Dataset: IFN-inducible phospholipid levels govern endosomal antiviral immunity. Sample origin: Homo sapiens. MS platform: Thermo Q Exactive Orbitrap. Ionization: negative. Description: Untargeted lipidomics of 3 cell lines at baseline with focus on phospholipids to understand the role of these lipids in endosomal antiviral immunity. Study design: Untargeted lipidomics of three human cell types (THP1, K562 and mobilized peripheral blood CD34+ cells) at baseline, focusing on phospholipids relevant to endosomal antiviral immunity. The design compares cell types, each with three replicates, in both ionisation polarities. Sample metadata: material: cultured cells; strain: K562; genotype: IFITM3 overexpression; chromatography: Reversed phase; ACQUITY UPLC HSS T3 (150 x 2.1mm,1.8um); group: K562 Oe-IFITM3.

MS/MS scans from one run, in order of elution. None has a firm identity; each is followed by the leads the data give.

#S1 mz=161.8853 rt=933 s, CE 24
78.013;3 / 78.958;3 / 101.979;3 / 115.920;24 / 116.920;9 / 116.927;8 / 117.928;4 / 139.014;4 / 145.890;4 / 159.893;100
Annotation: Likely inorganic or metal-containing ion. Estimated probability 0.80. The spectrum may be mixed.

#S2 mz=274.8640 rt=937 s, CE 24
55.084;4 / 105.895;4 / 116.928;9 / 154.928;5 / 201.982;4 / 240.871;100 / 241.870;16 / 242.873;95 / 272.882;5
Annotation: Likely inorganic or metal-containing ion. Estimated probability 0.80.

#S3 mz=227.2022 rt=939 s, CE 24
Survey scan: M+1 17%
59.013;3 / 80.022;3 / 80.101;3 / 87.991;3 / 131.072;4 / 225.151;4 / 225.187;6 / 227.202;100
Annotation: Ion formula probably C14H27O2-.

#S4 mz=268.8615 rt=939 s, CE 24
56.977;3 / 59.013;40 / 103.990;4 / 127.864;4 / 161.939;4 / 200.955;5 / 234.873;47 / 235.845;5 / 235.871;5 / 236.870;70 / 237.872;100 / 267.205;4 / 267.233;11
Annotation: Likely inorganic or metal-containing ion. Estimated probability 0.80. The spectrum may be mixed.

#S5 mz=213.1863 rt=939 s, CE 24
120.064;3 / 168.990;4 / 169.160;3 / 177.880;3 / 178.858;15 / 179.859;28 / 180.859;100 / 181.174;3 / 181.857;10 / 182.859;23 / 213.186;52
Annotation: Likely inorganic or metal-containing ion. Estimated probability 0.80. The spectrum may be mixed.

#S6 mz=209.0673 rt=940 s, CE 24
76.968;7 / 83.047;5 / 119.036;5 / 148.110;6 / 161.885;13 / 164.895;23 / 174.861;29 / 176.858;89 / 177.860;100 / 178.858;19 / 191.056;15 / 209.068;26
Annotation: Likely inorganic or metal-containing ion. Estimated probability 0.80. The spectrum may be mixed.

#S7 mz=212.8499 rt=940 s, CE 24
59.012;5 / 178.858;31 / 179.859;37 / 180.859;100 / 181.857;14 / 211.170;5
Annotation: Likely inorganic or metal-containing ion. Estimated probability 0.80. The spectrum may be mixed.

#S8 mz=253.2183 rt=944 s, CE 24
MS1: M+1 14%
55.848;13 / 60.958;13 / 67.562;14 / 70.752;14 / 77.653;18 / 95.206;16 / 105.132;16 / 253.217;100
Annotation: Ion formula probably C16H29O2-. A better scan would help confirm this. Some main peaks are unassigned, so the spectrum may be mixed.

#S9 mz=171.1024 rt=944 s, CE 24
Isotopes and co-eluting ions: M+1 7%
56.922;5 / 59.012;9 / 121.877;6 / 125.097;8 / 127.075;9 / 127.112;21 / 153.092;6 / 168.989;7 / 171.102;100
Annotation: Neutral losses: H2O to 153.092, CO2 to 127.112, CH2O2 to 125.097. Ion formula probably C9H15O3-. Estimated probability 0.80.

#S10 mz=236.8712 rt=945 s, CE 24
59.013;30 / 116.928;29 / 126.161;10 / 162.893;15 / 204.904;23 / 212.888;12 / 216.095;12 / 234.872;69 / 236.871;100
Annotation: Likely inorganic or metal-containing ion. Estimated probability 0.80.

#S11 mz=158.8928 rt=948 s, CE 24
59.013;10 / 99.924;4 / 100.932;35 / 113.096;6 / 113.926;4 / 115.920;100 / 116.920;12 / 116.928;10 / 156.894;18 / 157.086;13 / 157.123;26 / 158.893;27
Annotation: Likely inorganic or metal-containing ion. Estimated probability 0.80. The spectrum may be mixed.

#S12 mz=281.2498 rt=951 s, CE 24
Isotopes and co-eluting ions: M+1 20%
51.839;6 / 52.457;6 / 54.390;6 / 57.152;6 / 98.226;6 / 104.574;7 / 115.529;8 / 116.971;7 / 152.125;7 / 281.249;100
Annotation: Ion formula probably C18H33O2-. A better scan would help confirm this.

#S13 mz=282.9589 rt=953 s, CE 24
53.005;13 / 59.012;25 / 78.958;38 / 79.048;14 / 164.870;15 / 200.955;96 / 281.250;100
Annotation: Likely inorganic or metal-containing ion. A better scan would help confirm this. Estimated probability 0.78. The spectrum may be mixed.

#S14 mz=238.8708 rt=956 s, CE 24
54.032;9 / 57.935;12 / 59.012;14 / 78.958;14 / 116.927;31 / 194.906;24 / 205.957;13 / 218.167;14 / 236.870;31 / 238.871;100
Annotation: Likely inorganic or metal-containing ion. Estimated probability 0.80. The spectrum may be mixed.

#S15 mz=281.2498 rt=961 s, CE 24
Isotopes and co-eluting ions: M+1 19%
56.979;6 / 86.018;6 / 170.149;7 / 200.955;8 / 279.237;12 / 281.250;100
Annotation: Ion formula probably C18H33O2-. A better scan would help confirm this.
